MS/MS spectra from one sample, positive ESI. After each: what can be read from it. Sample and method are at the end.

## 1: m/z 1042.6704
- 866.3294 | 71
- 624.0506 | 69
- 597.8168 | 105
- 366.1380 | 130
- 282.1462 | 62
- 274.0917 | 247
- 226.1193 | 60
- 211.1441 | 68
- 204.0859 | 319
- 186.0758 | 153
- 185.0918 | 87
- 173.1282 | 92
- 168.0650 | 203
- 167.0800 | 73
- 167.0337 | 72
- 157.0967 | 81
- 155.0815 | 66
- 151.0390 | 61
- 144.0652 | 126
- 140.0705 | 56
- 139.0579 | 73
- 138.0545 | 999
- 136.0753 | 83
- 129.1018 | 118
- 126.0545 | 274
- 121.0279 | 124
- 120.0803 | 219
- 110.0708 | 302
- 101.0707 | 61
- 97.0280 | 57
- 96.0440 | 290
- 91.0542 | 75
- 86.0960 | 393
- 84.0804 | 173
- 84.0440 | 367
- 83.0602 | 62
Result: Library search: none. Formula: undetermined. Fragments with one fitting formula: 173.1282 C8H17N2O2+, 168.0650 C8H10NO3+, 157.0967 C7H13N2O2+, 155.0815 C7H11N2O2+, 144.0652 C6H10NO3+, 140.0705 C7H10NO2+, 138.0545 C7H8NO2+, 136.0753 C8H10NO+, 129.1018 C6H13N2O+, 126.0545 C6H8NO2+, 120.0803 C8H10N+, 110.0708 C5H8N3+, 101.0707 C4H9N2O+, 97.0280 C5H5O2+, 96.0440 C5H6NO+, 91.0542 C7H7+, 86.0960 C5H12N+, 84.0804 C5H10N+, 84.0440 C4H6NO+, 83.0602 C4H7N2+. Often a marker: 120.0803 (phenylalanine immonium), 110.0708 (histidine immonium), 86.0960 (leucine or isoleucine immonium); isomers are possible. Elutes at 7.5 min. Energy setting: 35.

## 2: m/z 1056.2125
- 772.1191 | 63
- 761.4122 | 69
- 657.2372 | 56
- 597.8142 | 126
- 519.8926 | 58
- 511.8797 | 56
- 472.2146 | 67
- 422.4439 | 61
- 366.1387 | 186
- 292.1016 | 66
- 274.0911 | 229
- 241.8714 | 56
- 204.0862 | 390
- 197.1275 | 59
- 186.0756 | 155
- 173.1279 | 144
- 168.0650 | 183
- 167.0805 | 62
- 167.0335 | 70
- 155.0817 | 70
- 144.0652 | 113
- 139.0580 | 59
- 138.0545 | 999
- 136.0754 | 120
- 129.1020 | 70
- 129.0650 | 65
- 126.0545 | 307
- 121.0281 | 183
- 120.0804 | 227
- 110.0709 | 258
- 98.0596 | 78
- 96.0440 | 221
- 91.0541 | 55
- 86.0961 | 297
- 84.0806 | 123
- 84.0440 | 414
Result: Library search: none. Formula: undetermined. Fragments with one fitting formula: 173.1279 C8H17N2O2+, 168.0650 C8H10NO3+, 144.0652 C6H10NO3+, 138.0545 C7H8NO2+, 136.0754 C8H10NO+, 129.1020 C6H13N2O+, 129.0650 C5H9N2O2+, 126.0545 C6H8NO2+, 120.0804 C8H10N+, 110.0709 C5H8N3+, 98.0596 C5H8NO+, 96.0440 C5H6NO+, 91.0541 C7H7+, 86.0961 C5H12N+, 84.0806 C5H10N+, 84.0440 C4H6NO+. Often a marker: 120.0804 (phenylalanine immonium), 110.0709 (histidine immonium), 86.0961 (leucine or isoleucine immonium); isomers are possible. Elutes at 7.4 min. Energy setting: 35.

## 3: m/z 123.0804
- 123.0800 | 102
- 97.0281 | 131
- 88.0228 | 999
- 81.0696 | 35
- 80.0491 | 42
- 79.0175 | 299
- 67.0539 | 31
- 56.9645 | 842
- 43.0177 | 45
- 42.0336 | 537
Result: Ion formula C8H11O+; adduct and structure open. Possibly formed in the source. Much of the strong signal is not assigned to this ion. The spectrum may be mixed. Elutes at 7.6 min. Energy setting: 35.

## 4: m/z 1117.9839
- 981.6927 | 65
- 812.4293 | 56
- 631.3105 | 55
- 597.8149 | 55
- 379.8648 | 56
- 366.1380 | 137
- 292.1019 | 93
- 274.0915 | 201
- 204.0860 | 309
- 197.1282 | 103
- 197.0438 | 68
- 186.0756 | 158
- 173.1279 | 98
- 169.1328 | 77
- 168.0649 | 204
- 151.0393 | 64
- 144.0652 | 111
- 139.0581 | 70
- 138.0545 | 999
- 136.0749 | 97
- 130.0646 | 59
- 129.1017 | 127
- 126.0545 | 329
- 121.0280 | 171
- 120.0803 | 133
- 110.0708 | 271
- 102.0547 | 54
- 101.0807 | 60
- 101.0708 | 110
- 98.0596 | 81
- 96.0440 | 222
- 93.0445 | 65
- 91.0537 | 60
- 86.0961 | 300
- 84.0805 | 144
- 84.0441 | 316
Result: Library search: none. Formula: undetermined. Fragments with one fitting formula: 173.1279 C8H17N2O2+, 169.1328 C9H17N2O+, 168.0649 C8H10NO3+, 144.0652 C6H10NO3+, 138.0545 C7H8NO2+, 136.0749 C8H10NO+, 130.0646 C9H8N+, 129.1017 C6H13N2O+, 126.0545 C6H8NO2+, 120.0803 C8H10N+, 110.0708 C5H8N3+, 102.0547 C4H8NO2+, 101.0708 C4H9N2O+, 98.0596 C5H8NO+, 96.0440 C5H6NO+, 93.0445 C5H5N2+, 91.0537 C7H7+, 86.0961 C5H12N+, 84.0805 C5H10N+, 84.0441 C4H6NO+. Often a marker: 110.0708 (histidine immonium), 86.0961 (leucine or isoleucine immonium), 84.0441 (glutamate or glutamine fragment); isomers are possible. Elutes at 7.4 min. Energy setting: 35.

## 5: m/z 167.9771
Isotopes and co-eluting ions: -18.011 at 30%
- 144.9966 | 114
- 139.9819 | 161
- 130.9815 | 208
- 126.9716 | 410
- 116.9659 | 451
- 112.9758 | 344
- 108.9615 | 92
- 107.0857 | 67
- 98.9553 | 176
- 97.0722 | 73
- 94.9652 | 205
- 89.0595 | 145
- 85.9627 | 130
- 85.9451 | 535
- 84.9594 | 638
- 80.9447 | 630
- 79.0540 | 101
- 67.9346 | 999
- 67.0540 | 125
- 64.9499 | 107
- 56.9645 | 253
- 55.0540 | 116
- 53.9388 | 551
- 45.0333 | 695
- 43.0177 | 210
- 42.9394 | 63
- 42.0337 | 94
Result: Likely inorganic or metal-containing ion. Elutes at 7.6 min. Energy setting: 35.

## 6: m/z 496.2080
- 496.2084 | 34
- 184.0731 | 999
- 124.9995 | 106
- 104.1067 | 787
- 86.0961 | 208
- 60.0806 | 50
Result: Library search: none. Formula candidates: C24H35NO8P+ (score 0.29, explains 93%). Fragments with one fitting formula: 104.1067 C5H14NO+, 86.0961 C5H12N+, 60.0806 C3H10N+. Often a marker: 104.1067 (choline); isomers are possible. The spectrum may be mixed. Elutes at 7.4 min. Energy setting: 35.

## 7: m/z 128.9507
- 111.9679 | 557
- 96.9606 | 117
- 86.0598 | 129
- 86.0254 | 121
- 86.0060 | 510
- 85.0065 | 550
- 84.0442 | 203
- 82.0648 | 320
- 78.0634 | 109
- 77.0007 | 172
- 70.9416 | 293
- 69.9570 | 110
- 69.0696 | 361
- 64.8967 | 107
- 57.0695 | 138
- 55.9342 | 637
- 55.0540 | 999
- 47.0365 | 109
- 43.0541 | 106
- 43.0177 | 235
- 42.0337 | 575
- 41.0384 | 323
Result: Best ion formula, uncertain: C2H3Cl2O2+. The call may need more than this one scan. Much of the strong signal is not assigned to this ion. Elutes at 7.5 min. Energy setting: 35.

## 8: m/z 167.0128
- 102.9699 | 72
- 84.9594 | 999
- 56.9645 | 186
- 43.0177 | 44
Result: Probably not a sample metabolite as such: calcium adduct ion, CaC5H7N2O2+. Elutes at 7.7 min. Energy setting: 35.

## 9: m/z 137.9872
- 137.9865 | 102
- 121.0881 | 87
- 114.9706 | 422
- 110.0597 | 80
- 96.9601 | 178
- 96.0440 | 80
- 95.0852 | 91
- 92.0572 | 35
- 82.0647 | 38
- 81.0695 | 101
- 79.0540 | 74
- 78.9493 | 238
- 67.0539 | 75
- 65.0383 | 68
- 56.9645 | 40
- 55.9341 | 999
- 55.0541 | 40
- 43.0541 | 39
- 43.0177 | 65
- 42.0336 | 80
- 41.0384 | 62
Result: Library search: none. Formula: undetermined. Fragments with one fitting formula: 43.0177 C2H3O+, 42.0336 C2H4N+. Elutes at 7.5 min. Energy setting: 35.

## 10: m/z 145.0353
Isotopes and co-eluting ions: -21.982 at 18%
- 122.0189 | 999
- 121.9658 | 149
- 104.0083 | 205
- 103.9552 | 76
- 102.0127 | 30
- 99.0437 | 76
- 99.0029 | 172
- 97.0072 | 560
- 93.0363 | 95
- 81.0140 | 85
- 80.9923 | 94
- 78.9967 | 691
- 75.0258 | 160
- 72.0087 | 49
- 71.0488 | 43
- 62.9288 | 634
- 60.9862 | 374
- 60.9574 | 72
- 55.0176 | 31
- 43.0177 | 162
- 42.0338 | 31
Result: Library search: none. Formula: undetermined. Fragments with one fitting formula: 99.0437 C5H7O2+, 43.0177 C2H3O+. Elutes at 7.6 min. Energy setting: 35.

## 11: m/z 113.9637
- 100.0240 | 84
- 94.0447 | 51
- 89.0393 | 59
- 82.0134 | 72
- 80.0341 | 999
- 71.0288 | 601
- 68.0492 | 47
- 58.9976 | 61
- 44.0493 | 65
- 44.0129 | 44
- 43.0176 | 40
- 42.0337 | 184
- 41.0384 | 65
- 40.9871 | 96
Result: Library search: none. Formula: undetermined. Elutes at 7.7 min. Energy setting: 35.

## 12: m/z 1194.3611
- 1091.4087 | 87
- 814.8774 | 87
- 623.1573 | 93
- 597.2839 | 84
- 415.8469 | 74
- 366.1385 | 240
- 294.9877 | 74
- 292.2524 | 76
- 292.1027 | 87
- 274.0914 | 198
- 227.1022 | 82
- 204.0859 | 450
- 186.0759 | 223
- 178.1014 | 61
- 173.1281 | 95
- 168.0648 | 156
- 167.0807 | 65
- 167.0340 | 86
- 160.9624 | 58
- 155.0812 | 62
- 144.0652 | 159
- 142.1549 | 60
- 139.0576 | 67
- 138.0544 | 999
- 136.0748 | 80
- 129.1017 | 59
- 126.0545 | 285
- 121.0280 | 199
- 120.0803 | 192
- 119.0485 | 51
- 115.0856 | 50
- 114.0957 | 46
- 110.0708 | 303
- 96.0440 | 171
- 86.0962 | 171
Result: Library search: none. Formula: undetermined. Fragments with one fitting formula: 173.1281 C8H17N2O2+, 168.0648 C8H10NO3+, 167.0807 C8H11N2O2+, 155.0812 C7H11N2O2+, 144.0652 C6H10NO3+, 138.0544 C7H8NO2+, 136.0748 C8H10NO+, 129.1017 C6H13N2O+, 126.0545 C6H8NO2+, 120.0803 C8H10N+, 119.0485 C8H7O+, 110.0708 C5H8N3+, 96.0440 C5H6NO+, 86.0962 C5H12N+. Often a marker: 120.0803 (phenylalanine immonium), 110.0708 (histidine immonium), 86.0962 (leucine or isoleucine immonium); isomers are possible. Elutes at 7.4 min. Energy setting: 35.

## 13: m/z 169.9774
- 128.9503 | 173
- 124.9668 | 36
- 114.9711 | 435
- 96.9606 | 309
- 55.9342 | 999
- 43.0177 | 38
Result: Likely inorganic or metal-containing ion. Elutes at 7.6 min. Energy setting: 35.

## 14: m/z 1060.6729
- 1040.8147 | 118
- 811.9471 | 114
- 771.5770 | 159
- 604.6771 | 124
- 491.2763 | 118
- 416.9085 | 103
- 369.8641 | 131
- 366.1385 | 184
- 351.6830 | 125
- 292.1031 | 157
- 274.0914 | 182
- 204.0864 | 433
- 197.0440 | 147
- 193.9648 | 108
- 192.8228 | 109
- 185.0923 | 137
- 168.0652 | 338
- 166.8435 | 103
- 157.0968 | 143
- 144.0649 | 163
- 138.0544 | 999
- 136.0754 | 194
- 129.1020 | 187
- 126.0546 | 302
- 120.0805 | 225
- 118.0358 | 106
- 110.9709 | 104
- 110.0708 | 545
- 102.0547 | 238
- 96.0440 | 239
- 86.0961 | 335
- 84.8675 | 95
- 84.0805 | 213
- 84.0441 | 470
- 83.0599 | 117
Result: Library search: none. Formula: undetermined. Fragments with one fitting formula: 168.0652 C8H10NO3+, 157.0968 C7H13N2O2+, 144.0649 C6H10NO3+, 138.0544 C7H8NO2+, 136.0754 C8H10NO+, 129.1020 C6H13N2O+, 126.0546 C6H8NO2+, 120.0805 C8H10N+, 110.0708 C5H8N3+, 102.0547 C4H8NO2+, 96.0440 C5H6NO+, 86.0961 C5H12N+, 84.0805 C5H10N+, 84.0441 C4H6NO+, 83.0599 C4H7N2+. Often a marker: 136.0754 (tyrosine immonium), 120.0805 (phenylalanine immonium), 110.0708 (histidine immonium); isomers are possible. Elutes at 7.4 min. Energy setting: 35.

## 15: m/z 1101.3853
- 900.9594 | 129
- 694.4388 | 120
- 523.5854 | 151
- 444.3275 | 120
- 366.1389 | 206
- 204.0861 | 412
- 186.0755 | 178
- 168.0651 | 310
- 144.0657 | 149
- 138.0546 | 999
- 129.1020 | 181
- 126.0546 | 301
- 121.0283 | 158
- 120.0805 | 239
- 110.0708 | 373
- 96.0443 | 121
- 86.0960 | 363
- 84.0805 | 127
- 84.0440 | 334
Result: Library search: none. Formula: undetermined. Fragments with one fitting formula: 168.0651 C8H10NO3+, 138.0546 C7H8NO2+, 129.1020 C6H13N2O+, 126.0546 C6H8NO2+, 120.0805 C8H10N+, 110.0708 C5H8N3+, 96.0443 C5H6NO+, 86.0960 C5H12N+, 84.0805 C5H10N+, 84.0440 C4H6NO+. Often a marker: 120.0805 (phenylalanine immonium), 110.0708 (histidine immonium), 86.0960 (leucine or isoleucine immonium); isomers are possible. Elutes at 7.5 min. Energy setting: 35.

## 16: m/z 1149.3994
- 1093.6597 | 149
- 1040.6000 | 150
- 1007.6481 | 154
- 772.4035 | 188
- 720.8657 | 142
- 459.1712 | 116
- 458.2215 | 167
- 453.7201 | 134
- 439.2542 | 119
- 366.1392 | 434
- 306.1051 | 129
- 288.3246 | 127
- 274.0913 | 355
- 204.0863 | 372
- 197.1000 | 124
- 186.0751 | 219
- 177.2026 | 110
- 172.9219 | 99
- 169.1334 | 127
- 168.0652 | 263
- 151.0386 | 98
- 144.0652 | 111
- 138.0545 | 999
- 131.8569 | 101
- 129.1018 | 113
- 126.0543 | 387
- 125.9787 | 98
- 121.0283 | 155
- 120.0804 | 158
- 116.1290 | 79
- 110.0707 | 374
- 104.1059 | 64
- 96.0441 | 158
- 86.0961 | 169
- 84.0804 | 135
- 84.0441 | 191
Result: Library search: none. Formula: undetermined. Fragments with one fitting formula: 169.1334 C9H17N2O+, 168.0652 C8H10NO3+, 144.0652 C6H10NO3+, 138.0545 C7H8NO2+, 129.1018 C6H13N2O+, 126.0543 C6H8NO2+, 120.0804 C8H10N+, 110.0707 C5H8N3+, 96.0441 C5H6NO+, 86.0961 C5H12N+, 84.0804 C5H10N+, 84.0441 C4H6NO+. Often a marker: 120.0804 (phenylalanine immonium), 110.0707 (histidine immonium), 86.0961 (leucine or isoleucine immonium); isomers are possible. Elutes at 7.5 min. Energy setting: 35.

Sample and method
Source: Homo sapiens
Instrument: Thermo Orbitrap Fusion Lumos Tribrid
Study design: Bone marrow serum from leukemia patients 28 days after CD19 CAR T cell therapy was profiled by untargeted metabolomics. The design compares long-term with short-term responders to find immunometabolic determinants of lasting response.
Material: bone marrow serum
Clinical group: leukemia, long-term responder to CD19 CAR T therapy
Method: reversed-phase positive
Time: day 28 after CAR T infusion
Treatment: CD19 CAR T cell therapy
Title: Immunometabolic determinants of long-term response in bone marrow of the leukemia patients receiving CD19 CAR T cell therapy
